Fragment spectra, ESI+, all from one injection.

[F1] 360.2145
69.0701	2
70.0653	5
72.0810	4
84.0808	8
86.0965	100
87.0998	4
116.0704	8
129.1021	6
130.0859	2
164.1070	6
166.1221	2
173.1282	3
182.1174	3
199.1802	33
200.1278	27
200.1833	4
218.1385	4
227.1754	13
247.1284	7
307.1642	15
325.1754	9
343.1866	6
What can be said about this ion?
[M+H]+ of C16H29N3O6; a weak lead is Leu-Leu-Asp, CC(C)CC(N)C(=O)NC(CC(C)C)C(=O)NC(CC(=O)O)C(=O)O or something close to it. RT 1.4 min.
Peaks: m/z 70.0653 C4H8N+; m/z 84.0808 C5H10N+; m/z 86.0965 C5H12N+; m/z 116.0704 C5H10NO2+; m/z 129.1021 C6H13N2O+; m/z 164.1070 C10H14NO+; m/z 199.1802 C11H23N2O+; m/z 200.1278 C10H18NO3+; m/z 218.1385 C10H20NO4+; m/z 227.1754 C12H23N2O2+; m/z 247.1284 C10H19N2O5+; m/z 307.1642 C16H23N2O4+ (2 H2O + NH3 lost); m/z 325.1754 C16H25N2O5+ (H2O + NH3 lost); m/z 343.1866 C16H27N2O6+ (NH3 lost)
Candidates for C16H29N3O6 [M+H]+, with the chance of each: Leu-Leu-Asp, CC(C)CC(N)C(=O)NC(CC(C)C)C(=O)NC(CC(=O)O)C(=O)O: 0.30; Leu-Ile-Asp, CCC(C)C(NC(=O)C(N)CC(C)C)C(=O)NC(CC(=O)O)C(=O)O: 0.07; Ile-Leu-Asp, CCC(C)C(N)C(=O)NC(CC(C)C)C(=O)NC(CC(=O)O)C(=O)O: 0.05; Ile-Ile-Asp, CCC(C)C(N)C(=O)NC(C(=O)NC(CC(=O)O)C(=O)O)C(C)CC: 0.05; none of these: 0.53

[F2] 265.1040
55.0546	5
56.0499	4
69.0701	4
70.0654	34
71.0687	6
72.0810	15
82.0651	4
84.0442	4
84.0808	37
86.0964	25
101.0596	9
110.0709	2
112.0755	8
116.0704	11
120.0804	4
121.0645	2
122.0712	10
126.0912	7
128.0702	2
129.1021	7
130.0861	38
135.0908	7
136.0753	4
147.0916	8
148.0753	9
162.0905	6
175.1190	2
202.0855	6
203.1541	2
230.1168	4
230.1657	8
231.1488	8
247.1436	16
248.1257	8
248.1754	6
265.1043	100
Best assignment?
Low-mass fragments fit 116.0704 C5H10NO2+, 84.0442 C4H6NO+, 82.0651 C5H8N+, 72.0810 C4H10N+, 70.0654 C4H8N+, 69.0701 C5H9+, 56.0499 C3H6N+, 55.0546 C4H7+. Often a marker: 70.0654 (proline immonium); isomers are possible. No confident formula. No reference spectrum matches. RT 1.4 min.

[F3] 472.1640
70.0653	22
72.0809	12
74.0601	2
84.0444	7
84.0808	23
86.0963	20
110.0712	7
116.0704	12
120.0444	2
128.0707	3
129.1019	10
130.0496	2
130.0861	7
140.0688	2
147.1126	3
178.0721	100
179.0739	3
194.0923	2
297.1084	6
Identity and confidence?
Low-mass fragments fit 116.0704 C5H10NO2+, 86.0963 C5H12N+, 84.0808 C5H10N+, 84.0444 C4H6NO+, 72.0809 C4H10N+, 70.0653 C4H8N+. Often a marker: 86.0963 (leucine or isoleucine immonium), 84.0808 (lysine or pipecolate immonium), 70.0653 (proline immonium); isomers are possible. No confident formula. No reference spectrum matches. RT 1.4 min.

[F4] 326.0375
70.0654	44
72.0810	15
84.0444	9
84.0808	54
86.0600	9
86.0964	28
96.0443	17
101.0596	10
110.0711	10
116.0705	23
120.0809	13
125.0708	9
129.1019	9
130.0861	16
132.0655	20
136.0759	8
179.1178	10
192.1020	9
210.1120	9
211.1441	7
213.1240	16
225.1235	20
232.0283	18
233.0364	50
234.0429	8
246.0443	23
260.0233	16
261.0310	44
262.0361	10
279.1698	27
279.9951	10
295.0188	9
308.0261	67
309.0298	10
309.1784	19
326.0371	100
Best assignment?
Best ion formula, uncertain: C11H12N5O3S2+. RT 1.4 min.
Peaks: m/z 70.0654 C4H8N+; m/z 84.0444 C4H6NO+; m/z 86.0600 C4H8NO+; m/z 96.0443 C5H6NO+; m/z 101.0596 C5H9O2+; m/z 110.0711 C5H8N3+; m/z 125.0708 C6H9N2O+; m/z 136.0759 C8H10NO+; m/z 232.0283 C9H6N5OS+ (C2H6O2S lost); m/z 234.0429 C9H8N5OS+ (C2H4O2S lost); m/z 246.0443 C10H8N5OS+ (CH4O2S lost); m/z 260.0233 C10H6N5O2S+ (CH6OS lost); m/z 261.0310 C10H7N5O2S+•; m/z 279.9951 C9H6N5O2S2+ (C2H6O lost); m/z 295.0188 C10H9N5O2S2+•; m/z 308.0261 C11H10N5O2S2+ (H2O lost); m/z 326.0371 precursor
Candidates for C11H11N5O3S2 [M+H]+, with the chance of each: Urothion, CSc1c(C(O)CO)sc2nc3nc(N)[nH]c(=O)c3nc12: 0.39; none of these: 0.61

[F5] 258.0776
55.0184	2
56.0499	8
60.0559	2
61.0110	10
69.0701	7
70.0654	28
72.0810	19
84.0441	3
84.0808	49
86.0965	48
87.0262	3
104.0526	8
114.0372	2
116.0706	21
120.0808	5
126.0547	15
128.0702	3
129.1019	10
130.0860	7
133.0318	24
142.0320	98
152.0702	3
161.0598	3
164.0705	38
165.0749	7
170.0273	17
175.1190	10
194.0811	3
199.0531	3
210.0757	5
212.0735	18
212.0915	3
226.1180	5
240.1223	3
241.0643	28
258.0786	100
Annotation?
Ion C11H16NO4S+, likely [M+H]+ of C11H15NO4S; structure open. Likely class: Carboxylic acids and derivatives. RT 1.4 min.
Peaks: m/z 56.0499 C3H6N+; m/z 61.0110 C2H5S+; m/z 69.0701 C5H9+; m/z 70.0654 C4H8N+; m/z 72.0810 C4H10N+; m/z 84.0808 C5H10N+; m/z 86.0965 C5H12N+; m/z 104.0526 C4H10NS+; m/z 116.0706 C5H10NO2+; m/z 126.0547 C6H8NO2+; m/z 133.0318 C5H9O2S+; m/z 142.0320 C6H8NOS+; m/z 164.0705 C9H10NO2+ (C2H6O2S lost); m/z 170.0273 C7H8NO2S+ (C4H8O2 lost); m/z 210.0757 C10H12NO4+ (CH4S lost); m/z 212.0735 C10H14NO2S+ (CH2O2 lost); m/z 258.0786 precursor

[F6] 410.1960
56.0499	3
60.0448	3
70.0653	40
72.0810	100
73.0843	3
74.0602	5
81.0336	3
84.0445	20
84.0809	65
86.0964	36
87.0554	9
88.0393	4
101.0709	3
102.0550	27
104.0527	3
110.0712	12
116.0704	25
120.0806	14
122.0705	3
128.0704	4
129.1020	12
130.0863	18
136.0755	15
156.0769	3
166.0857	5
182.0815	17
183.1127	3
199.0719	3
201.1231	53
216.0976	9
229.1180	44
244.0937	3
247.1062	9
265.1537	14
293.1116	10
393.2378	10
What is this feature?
Low-mass fragments fit 116.0704 C5H10NO2+, 102.0550 C4H8NO2+, 87.0554 C3H7N2O+, 86.0964 C5H12N+, 84.0809 C5H10N+, 84.0445 C4H6NO+, 72.0810 C4H10N+, 70.0653 C4H8N+. Often a marker: 86.0964 (leucine or isoleucine immonium), 84.0809 (lysine or pipecolate immonium), 84.0445 (glutamate or glutamine fragment); isomers are possible. No confident formula. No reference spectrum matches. RT 1.4 min.

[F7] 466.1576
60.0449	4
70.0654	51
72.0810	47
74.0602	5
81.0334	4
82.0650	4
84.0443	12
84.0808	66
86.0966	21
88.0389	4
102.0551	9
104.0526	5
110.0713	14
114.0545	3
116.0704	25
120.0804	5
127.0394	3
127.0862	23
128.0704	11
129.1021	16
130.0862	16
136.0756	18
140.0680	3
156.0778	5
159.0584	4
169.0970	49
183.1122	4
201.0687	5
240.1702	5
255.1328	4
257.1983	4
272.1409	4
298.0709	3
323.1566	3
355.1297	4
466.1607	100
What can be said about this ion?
Low-mass fragments fit 127.0394 C6H7O3+, 116.0704 C5H10NO2+, 114.0545 C5H8NO2+, 102.0551 C4H8NO2+, 88.0389 C3H6NO2+, 86.0966 C5H12N+, 84.0808 C5H10N+, 84.0443 C4H6NO+, 82.0650 C5H8N+, 74.0602 C3H8NO+, 72.0810 C4H10N+, 70.0654 C4H8N+, 60.0449 C2H6NO+. Often a marker: 86.0966 (leucine or isoleucine immonium), 84.0808 (lysine or pipecolate immonium), 84.0443 (glutamate or glutamine fragment); isomers are possible. Ranked ion formulas (unconfirmed): C28H24N3O2S+ (score 0.12, explains 100%). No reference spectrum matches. RT 1.4 min.

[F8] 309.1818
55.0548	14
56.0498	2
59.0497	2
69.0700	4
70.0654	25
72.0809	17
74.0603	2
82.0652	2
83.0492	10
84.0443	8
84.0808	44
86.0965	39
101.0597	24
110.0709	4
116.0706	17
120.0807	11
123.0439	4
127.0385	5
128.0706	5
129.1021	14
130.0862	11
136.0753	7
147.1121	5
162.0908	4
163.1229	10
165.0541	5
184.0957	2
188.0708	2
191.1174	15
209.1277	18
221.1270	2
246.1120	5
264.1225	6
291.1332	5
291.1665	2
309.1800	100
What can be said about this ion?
Ion C16H25N2O4+, likely [M+H]+ of C16H24N2O4; structure open. RT 1.4 min.
Peaks: m/z 55.0548 C4H7+; m/z 56.0498 C3H6N+; m/z 59.0497 C3H7O+; m/z 69.0700 C5H9+; m/z 70.0654 C4H8N+; m/z 72.0809 C4H10N+; m/z 74.0603 C3H8NO+; m/z 82.0652 C5H8N+; m/z 83.0492 C5H7O+; m/z 84.0443 C4H6NO+; m/z 84.0808 C5H10N+; m/z 86.0965 C5H12N+; m/z 101.0597 C5H9O2+; m/z 116.0706 C5H10NO2+; m/z 123.0439 C7H7O2+; m/z 127.0385 C6H7O3+; m/z 128.0706 C6H10NO2+; m/z 129.1021 C6H13N2O+; m/z 136.0753 C8H10NO+; m/z 147.1121 C6H15N2O2+; m/z 162.0908 C10H12NO+; m/z 163.1229 C10H15N2+; m/z 165.0541 C9H9O3+; m/z 184.0957 C9H14NO3+; m/z 191.1174 C11H15N2O+; m/z 209.1277 C11H17N2O2+; m/z 221.1270 C12H17N2O2+ (C4H8O2 lost); m/z 246.1120 C14H16NO3+ (C2H9NO lost); m/z 264.1225 C14H18NO4+ (C2H7N lost); m/z 309.1800 precursor

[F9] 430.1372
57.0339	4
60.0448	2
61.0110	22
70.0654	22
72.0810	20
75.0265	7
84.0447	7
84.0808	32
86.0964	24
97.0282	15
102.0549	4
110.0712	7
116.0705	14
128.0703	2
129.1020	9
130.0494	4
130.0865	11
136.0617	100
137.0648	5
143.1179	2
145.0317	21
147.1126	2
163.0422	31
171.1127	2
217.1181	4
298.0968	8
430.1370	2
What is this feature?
Ion C16H24N5O7S+, likely [M+H]+ of C16H23N5O7S; structure open. A better scan would help confirm this. RT 1.5 min.
Peaks: m/z 57.0339 C3H5O+; m/z 61.0110 C2H5S+; m/z 70.0654 C4H8N+; m/z 72.0810 C4H10N+; m/z 75.0265 C3H7S+; m/z 84.0447 C4H6NO+; m/z 84.0808 C5H10N+; m/z 86.0964 C5H12N+; m/z 97.0282 C5H5O2+; m/z 102.0549 C4H8NO2+; m/z 110.0712 C5H8N3+; m/z 116.0705 C5H10NO2+; m/z 129.1020 C6H13N2O+; m/z 136.0617 C5H6N5+; m/z 145.0317 C6H9O2S+; m/z 163.0422 C6H11O3S+; m/z 298.0968 C11H16N5O3S+; m/z 430.1370 precursor
Candidates for C16H23N5O7S [M+H]+, with the chance of each: CSCC1OC(n2cnc3c(NC4OC(CO)C(O)C4O)ncnc32)C(O)C1O (in silico): 0.16; none of these: 0.84

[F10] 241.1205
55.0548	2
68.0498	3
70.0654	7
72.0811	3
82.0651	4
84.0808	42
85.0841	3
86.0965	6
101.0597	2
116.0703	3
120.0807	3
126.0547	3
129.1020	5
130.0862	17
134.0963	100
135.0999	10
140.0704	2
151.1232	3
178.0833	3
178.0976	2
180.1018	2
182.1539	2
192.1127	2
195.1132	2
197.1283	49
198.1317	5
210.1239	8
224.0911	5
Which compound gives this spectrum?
Low-mass fragments fit 134.0963 C9H12N+, 86.0965 C5H12N+, 84.0808 C5H10N+, 70.0654 C4H8N+. Often a marker: 84.0808 (lysine or pipecolate immonium); isomers are possible. No confident formula. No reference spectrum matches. RT 1.5 min.

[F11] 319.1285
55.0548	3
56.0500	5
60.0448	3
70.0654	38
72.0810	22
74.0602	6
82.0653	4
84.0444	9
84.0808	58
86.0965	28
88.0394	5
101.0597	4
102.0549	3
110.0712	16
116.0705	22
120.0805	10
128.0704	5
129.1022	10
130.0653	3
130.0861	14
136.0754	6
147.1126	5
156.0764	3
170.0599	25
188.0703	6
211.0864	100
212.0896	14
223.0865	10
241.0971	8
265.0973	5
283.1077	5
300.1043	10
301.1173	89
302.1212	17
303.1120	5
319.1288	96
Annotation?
Ion C16H19N2O5+, likely [M+H]+ of C16H18N2O5; structure open. RT 1.5 min.
Peaks: m/z 56.0500 C3H6N+; m/z 70.0654 C4H8N+; m/z 72.0810 C4H10N+; m/z 74.0602 C3H8NO+; m/z 82.0653 C5H8N+; m/z 84.0444 C4H6NO+; m/z 84.0808 C5H10N+; m/z 86.0965 C5H12N+; m/z 88.0394 C3H6NO2+; m/z 101.0597 C5H9O2+; m/z 116.0705 C5H10NO2+; m/z 128.0704 C6H10NO2+; m/z 129.1022 C6H13N2O+; m/z 136.0754 C8H10NO+; m/z 170.0599 C11H8NO+; m/z 188.0703 C11H10NO2+; m/z 211.0864 C13H11N2O+; m/z 223.0865 C14H11N2O+ (C2H8O4 lost); m/z 241.0971 C14H13N2O2+ (C2H6O3 lost); m/z 265.0973 C16H13N2O2+ (3 H2O lost); m/z 283.1077 C16H15N2O3+ (2 H2O lost); m/z 301.1173 C16H17N2O4+ (H2O lost); m/z 319.1288 precursor
Candidates for C16H18N2O5 [M+H]+, with the chance of each: 1-(9H-pyrido[3,4-b]indol-1-yl)pentane-1,2,3,4,5-pentol, OCC(O)C(O)C(O)C(O)c1nccc2c1[nH]c1ccccc12 (in silico): 0.11; OCc1cc2c([nH]c3ccccc32)c(C(O)C(O)C(O)CO)n1: 0.06; 1-(1H-perimidin-2-yl)pentane-1,2,3,4,5-pentol, OCC(O)C(O)C(O)C(O)C1=Nc2cccc3cccc(c23)N1: 0.04; none of these: 0.79

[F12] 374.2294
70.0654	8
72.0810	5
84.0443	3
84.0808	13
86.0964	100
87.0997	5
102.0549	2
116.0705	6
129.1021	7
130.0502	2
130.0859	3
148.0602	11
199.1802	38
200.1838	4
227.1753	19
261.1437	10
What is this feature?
[M+H]+ of C17H31N3O6; a weak lead is Ile-Ile-Glu, CCC(C)C(N)C(=O)NC(C(=O)NC(CCC(=O)O)C(=O)O)C(C)CC or something close to it. RT 1.5 min.
Peaks: m/z 70.0654 C4H8N+; m/z 72.0810 C4H10N+; m/z 84.0808 C5H10N+; m/z 86.0964 C5H12N+; m/z 116.0705 C5H10NO2+; m/z 129.1021 C6H13N2O+; m/z 148.0602 C5H10NO4+; m/z 199.1802 C11H23N2O+; m/z 227.1753 C12H23N2O2+; m/z 261.1437 C11H21N2O5+
Candidates for C17H31N3O6 [M+H]+, with the chance of each: Ile-Ile-Glu, CCC(C)C(N)C(=O)NC(C(=O)NC(CCC(=O)O)C(=O)O)C(C)CC: 0.17; Leu-Leu-Glu, CC(C)CC(N)C(=O)NC(CC(C)C)C(=O)NC(CCC(=O)O)C(=O)O: 0.10; Ile-Leu-Glu, CCC(C)C(N)C(=O)NC(CC(C)C)C(=O)NC(CCC(=O)O)C(=O)O: 0.07; Leu-Ile-Glu, CCC(C)C(NC(=O)C(N)CC(C)C)C(=O)NC(CCC(=O)O)C(=O)O: 0.05; none of these: 0.61

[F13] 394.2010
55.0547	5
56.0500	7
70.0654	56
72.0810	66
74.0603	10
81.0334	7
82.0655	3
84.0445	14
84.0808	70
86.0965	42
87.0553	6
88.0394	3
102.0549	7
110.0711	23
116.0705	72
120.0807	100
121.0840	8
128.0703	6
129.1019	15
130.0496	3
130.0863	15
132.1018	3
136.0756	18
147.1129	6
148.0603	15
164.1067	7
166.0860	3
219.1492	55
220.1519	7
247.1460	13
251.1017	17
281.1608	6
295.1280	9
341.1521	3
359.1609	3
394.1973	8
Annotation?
Low-mass fragments fit 116.0705 C5H10NO2+, 102.0549 C4H8NO2+, 87.0553 C3H7N2O+, 86.0965 C5H12N+, 84.0808 C5H10N+, 84.0445 C4H6NO+, 74.0603 C3H8NO+, 72.0810 C4H10N+, 70.0654 C4H8N+, 56.0500 C3H6N+, 55.0547 C4H7+. Often a marker: 86.0965 (leucine or isoleucine immonium), 84.0808 (lysine or pipecolate immonium), 70.0654 (proline immonium); isomers are possible. No confident formula. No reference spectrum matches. RT 1.5 min.

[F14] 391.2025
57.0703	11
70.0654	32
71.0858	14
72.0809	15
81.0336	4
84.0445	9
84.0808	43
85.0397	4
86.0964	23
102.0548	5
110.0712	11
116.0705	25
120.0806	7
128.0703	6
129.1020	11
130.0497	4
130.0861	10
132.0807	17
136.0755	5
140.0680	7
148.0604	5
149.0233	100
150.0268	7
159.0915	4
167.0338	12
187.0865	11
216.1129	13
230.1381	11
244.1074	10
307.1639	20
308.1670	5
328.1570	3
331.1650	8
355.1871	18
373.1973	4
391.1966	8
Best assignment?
Low-mass fragments fit 132.0807 C9H10N+, 116.0705 C5H10NO2+, 102.0548 C4H8NO2+, 86.0964 C5H12N+, 84.0808 C5H10N+, 84.0445 C4H6NO+, 72.0809 C4H10N+, 71.0858 C5H11+, 70.0654 C4H8N+, 57.0703 C4H9+. Often a marker: 86.0964 (leucine or isoleucine immonium), 84.0808 (lysine or pipecolate immonium), 70.0654 (proline immonium); isomers are possible. No confident formula. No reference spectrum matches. RT 1.5 min.

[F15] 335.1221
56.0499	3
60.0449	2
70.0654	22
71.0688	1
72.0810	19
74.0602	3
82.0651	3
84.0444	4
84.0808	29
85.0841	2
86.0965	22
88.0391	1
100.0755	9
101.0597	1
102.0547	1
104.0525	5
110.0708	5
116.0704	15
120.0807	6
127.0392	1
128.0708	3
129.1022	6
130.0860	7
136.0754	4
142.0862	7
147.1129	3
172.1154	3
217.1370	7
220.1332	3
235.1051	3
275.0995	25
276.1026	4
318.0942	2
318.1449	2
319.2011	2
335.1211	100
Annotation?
Precursor loses C2H4O2 to 275.0995. Low-mass fragments fit 116.0704 C5H10NO2+, 86.0965 C5H12N+, 84.0808 C5H10N+, 84.0444 C4H6NO+, 82.0651 C5H8N+, 74.0602 C3H8NO+, 72.0810 C4H10N+, 70.0654 C4H8N+, 60.0449 C2H6NO+, 56.0499 C3H6N+. Often a marker: 86.0965 (leucine or isoleucine immonium), 84.0808 (lysine or pipecolate immonium), 70.0654 (proline immonium); isomers are possible. Ranked ion formulas (unconfirmed): C12H23N4O3S2+ (score 0.12, explains 97%). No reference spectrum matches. RT 1.5 min.

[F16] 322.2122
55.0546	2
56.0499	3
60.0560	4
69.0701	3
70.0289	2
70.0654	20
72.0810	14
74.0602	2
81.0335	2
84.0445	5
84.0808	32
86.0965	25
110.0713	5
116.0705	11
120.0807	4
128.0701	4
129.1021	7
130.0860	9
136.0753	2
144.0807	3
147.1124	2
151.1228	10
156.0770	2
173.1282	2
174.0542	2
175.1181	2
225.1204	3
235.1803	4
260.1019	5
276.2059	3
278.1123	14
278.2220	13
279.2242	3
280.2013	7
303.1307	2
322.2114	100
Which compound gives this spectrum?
Ion C17H28N3O3+, likely [M+H]+ of C17H27N3O3; structure open. RT 1.5 min.
Peaks: m/z 55.0546 C4H7+; m/z 56.0499 C3H6N+; m/z 69.0701 C5H9+; m/z 70.0289 C3H4NO+; m/z 70.0654 C4H8N+; m/z 72.0810 C4H10N+; m/z 74.0602 C3H8NO+; m/z 81.0335 C5H5O+; m/z 84.0445 C4H6NO+; m/z 84.0808 C5H10N+; m/z 86.0965 C5H12N+; m/z 110.0713 C5H8N3+; m/z 116.0705 C5H10NO2+; m/z 128.0701 C6H10NO2+; m/z 129.1021 C6H13N2O+; m/z 136.0753 C8H10NO+; m/z 144.0807 C10H10N+; m/z 147.1124 C6H15N2O2+; m/z 151.1228 C9H15N2+; m/z 156.0770 C6H10N3O2+; m/z 173.1282 C8H17N2O2+; m/z 174.0542 C10H8NO2+; m/z 235.1803 C14H23N2O+ (C3H5NO2 lost); m/z 276.2059 C16H26N3O+ (CH2O2 lost); m/z 278.2220 C16H28N3O+ (CO2 lost); m/z 280.2013 C15H26N3O2+ (C2H2O lost); m/z 322.2114 precursor

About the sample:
Organism: Mus musculus
MS platform: Q Exactive
Strain: C57BL/6N
Method: C18 UHPLC, Q Exactive, positive mode
Material: feces
Project: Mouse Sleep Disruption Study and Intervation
